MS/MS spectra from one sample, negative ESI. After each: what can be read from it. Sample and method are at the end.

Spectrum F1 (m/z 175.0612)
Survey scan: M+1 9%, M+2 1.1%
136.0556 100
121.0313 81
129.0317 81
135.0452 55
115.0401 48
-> Best ion formula, uncertain: C7H11O5-. Much of the strong signal is not assigned to this ion. Retention time: 138 s. Collision energy 15.

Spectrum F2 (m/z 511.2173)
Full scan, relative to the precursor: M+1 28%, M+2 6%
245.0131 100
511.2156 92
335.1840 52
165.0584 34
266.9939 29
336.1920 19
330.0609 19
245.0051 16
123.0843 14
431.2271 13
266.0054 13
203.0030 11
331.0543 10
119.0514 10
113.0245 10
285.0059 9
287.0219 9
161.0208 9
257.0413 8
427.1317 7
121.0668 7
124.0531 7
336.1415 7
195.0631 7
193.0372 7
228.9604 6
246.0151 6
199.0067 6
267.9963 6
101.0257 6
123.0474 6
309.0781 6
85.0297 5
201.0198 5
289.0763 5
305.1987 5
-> Best ion formula, uncertain: C25H35O11-. (p = 0.54). Retention time: 139 s. Collision energy 15.
Peak assignments: 85.0297 C4H5O2-; 101.0257 C4H5O3-; 113.0245 C5H5O3-; 119.0514 C8H7O-; 121.0668 C8H9O-; 193.0372 C6H9O7-; 203.0030 C3H7O10-; 245.0131 C5H9O11-; 289.0763 C8H17O11-; 305.1987 C15H29O6-; 335.1840 C19H27O5-; 511.2156 C25H35O11- (precursor)

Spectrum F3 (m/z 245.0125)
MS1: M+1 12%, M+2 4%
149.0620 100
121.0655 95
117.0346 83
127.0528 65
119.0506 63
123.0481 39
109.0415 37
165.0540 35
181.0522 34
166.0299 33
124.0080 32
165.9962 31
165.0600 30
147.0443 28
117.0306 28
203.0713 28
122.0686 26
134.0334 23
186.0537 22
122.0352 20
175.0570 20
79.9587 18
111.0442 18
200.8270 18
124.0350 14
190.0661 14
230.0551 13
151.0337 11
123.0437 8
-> Best ion formula, uncertain: C9H9O6S-. This scan alone may not settle the call. Retention time: 142 s. Collision energy 15.

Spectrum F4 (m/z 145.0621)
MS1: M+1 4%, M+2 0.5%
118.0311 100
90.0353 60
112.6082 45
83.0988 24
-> Best ion formula, uncertain: C5H9N2O3-. Much of the strong signal is not assigned to this ion. Retention time: 146 s. Collision energy 15.

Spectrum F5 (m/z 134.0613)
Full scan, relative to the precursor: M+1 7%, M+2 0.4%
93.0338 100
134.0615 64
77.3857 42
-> Best ion formula, uncertain: C8H8NO-. This scan alone may not settle the call. (p = 0.75). Retention time: 147 s. Collision energy 15.
Peak assignments: 93.0338 C6H5O-; 134.0615 C8H8NO- (precursor)

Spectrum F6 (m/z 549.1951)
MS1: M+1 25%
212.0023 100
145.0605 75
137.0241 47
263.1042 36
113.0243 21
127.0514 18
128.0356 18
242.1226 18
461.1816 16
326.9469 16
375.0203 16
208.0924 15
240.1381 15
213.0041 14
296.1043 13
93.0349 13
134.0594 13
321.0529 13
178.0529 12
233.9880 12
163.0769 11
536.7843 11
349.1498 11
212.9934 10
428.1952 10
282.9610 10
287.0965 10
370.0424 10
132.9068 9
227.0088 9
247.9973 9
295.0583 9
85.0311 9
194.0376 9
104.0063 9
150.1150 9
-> Not annotated. Retention time: 147 s. Collision energy 15.

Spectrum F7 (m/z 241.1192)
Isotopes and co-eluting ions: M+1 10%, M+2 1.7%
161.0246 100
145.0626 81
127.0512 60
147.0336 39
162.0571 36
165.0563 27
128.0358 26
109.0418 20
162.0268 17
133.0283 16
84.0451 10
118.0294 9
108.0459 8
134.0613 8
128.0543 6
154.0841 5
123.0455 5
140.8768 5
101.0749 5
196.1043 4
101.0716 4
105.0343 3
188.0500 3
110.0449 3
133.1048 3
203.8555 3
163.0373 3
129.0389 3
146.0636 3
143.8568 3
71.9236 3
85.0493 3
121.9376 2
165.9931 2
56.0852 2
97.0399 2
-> C11H17N2O4-; most likely C11H18N2O4 as [M-H]-. No structure assigned. Likely class: Carboxylic acids and derivatives. (p = 0.93). Retention time: 149 s. Collision energy 15.
Ranked candidates for C11H18N2O4 [M-H]-: CCC=CCC(=O)NC(CCC(N)=O)C(=O)O (in silico): 0.12; none of these: 0.88
Peak assignments: 84.0451 C4H6NO-; 108.0459 C6H6NO-; 109.0418 C5H5N2O-; 118.0294 C7H4NO-; 123.0455 C7H7O2-; 127.0512 C5H7N2O2-; 128.0358 C5H6NO3-; 133.0283 C8H5O2-; 134.0613 C8H8NO-; 145.0626 C5H9N2O3-; 162.0571 C9H8NO2-; 165.0563 C9H9O3-

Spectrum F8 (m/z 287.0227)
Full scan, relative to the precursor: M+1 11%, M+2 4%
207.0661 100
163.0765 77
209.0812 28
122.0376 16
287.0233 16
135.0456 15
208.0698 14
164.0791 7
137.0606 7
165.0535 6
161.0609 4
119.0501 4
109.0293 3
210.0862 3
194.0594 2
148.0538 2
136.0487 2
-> C11H11O7S-; most likely C11H12O7S as [M-H]-. No structure assigned. (p = 0.83). Retention time: 149 s. Collision energy 15.
Ranked candidates for C11H12O7S [M-H]-: O=C1CCC(Cc2ccc(O)c(OS(=O)(=O)O)c2)O1: 0.06; O=C1CCC(Cc2ccc(OS(=O)(=O)O)c(O)c2)O1: 0.05; none of these: 0.89
Peak assignments: 135.0456 C8H7O2-; 137.0606 C8H9O2-; 161.0609 C10H9O2-; 163.0765 C10H11O2-; 207.0661 C11H11O4-; 287.0233 C11H11O7S- (precursor)

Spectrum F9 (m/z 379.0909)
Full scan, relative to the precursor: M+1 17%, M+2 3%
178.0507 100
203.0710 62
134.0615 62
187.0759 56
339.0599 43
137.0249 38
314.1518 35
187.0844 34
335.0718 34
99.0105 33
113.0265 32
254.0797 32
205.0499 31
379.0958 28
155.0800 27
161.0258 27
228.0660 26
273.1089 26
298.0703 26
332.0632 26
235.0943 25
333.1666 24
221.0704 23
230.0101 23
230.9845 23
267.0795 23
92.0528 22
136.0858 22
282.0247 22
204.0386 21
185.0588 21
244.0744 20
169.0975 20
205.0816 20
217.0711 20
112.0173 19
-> C18H14F3N2O4-; most likely C18H15F3N2O4 as [M-H]-. No structure assigned. Likely class: Benzene and substituted derivatives. This scan alone may not settle the call. (p = 0.92). Retention time: 151 s. Collision energy 15.
Peak assignments: 92.0528 C3H7FNO-; 99.0105 CH4FO4-; 113.0265 C2H6FO4-; 185.0588 C10H8F3-; 187.0759 C12H11O2-; 221.0704 C14H9N2O-; 339.0599 C15H10F3N2O4-; 379.0958 C18H14F3N2O4- (precursor)

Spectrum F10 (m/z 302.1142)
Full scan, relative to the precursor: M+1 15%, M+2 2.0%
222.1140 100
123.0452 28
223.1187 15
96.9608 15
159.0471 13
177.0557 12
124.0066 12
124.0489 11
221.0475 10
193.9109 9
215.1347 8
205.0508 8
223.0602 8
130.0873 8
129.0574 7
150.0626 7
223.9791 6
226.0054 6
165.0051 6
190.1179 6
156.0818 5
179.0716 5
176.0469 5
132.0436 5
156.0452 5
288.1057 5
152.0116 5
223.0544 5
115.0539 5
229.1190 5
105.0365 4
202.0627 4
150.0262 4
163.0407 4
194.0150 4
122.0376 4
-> The ion is C15H16N3O4-. This scan alone may not settle the call. Retention time: 154 s. Collision energy 15.

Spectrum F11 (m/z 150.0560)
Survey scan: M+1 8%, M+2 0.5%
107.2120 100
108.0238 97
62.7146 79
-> The ion is C8H8NO2-. This scan alone may not settle the call. Much of the strong signal is not assigned to this ion. Retention time: 155 s. Collision energy 15.

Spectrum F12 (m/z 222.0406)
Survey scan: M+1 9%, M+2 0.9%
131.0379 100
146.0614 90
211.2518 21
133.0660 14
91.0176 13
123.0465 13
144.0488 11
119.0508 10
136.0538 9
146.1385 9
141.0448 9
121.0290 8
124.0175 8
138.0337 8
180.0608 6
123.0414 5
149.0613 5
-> Tentative formulas, best first: C10H8NO5- 0.97. If right, neutral C10H9NO5, [M-H]-. Under C10H8NO5-: fragment formulas: 123.0465 C7H7O2-, 121.0290 C7H5O2-, 119.0508 C8H7O-. Retention time: 156 s. Collision energy 15.

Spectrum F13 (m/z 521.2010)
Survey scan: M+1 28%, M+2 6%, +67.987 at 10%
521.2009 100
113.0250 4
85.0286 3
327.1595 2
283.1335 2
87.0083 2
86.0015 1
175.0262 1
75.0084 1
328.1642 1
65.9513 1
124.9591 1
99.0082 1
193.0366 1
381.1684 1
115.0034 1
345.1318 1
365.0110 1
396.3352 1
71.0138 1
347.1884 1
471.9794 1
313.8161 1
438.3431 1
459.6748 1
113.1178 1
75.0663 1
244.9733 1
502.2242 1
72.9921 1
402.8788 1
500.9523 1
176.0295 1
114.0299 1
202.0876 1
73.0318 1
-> Best ion formula, uncertain: C26H33O11-. (p = 0.57). Retention time: 157 s. Collision energy 15.
Peak assignments: 71.0138 C3H3O2-; 72.9921 C2HO3-; 75.0084 C2H3O3-; 85.0286 C4H5O2-; 87.0083 C3H3O3-; 99.0082 C4H3O3-; 113.0250 C5H5O3-; 115.0034 C4H3O4-; 175.0262 C6H7O6-; 193.0366 C6H9O7-; 283.1335 C18H19O3-; 327.1595 C20H23O4-; 345.1318 C19H21O6-; 347.1884 C20H27O5-; 381.1684 C23H25O5-; 521.2009 C26H33O11- (precursor)

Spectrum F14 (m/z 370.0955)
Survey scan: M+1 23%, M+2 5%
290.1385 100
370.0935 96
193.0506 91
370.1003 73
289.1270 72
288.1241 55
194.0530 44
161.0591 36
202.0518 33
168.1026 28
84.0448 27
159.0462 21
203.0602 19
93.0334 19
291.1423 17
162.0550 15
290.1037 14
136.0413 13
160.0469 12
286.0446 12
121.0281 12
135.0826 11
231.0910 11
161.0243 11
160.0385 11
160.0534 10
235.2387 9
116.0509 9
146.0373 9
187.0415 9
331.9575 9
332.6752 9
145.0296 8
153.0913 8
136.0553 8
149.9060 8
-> Losses from the precursor: SO3 to 290.1385. Retention time: 158 s. Collision energy 15.

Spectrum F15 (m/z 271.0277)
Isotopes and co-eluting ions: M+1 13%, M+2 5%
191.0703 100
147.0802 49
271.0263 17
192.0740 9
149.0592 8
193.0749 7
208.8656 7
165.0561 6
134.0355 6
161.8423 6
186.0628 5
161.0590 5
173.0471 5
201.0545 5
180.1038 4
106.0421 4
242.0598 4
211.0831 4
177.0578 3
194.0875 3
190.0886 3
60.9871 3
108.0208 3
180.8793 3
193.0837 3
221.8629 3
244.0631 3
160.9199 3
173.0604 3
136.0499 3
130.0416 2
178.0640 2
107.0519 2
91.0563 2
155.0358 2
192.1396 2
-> Best ion formula, uncertain: C11H11O6S-. This scan alone may not settle the call. (p = 0.79). Retention time: 158 s. Collision energy 15.
Peak assignments: 165.0561 C9H9O3-; 173.0471 C7H9O5-; 191.0703 C11H11O3-; 271.0263 C11H11O6S- (precursor)

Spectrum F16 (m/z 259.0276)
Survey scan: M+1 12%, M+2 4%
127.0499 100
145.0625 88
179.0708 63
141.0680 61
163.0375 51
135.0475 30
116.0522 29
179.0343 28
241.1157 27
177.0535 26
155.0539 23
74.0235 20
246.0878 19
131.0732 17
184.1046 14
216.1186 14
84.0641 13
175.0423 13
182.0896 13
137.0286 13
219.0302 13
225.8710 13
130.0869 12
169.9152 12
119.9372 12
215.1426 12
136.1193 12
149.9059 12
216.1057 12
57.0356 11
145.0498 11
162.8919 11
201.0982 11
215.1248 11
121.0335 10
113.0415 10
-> Best ion formula, uncertain: C10H11O6S-. This scan alone may not settle the call. Much of the strong signal is not assigned to this ion. Retention time: 159 s. Collision energy 15.

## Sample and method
Acquired on: Waters SYNAPT G2-S
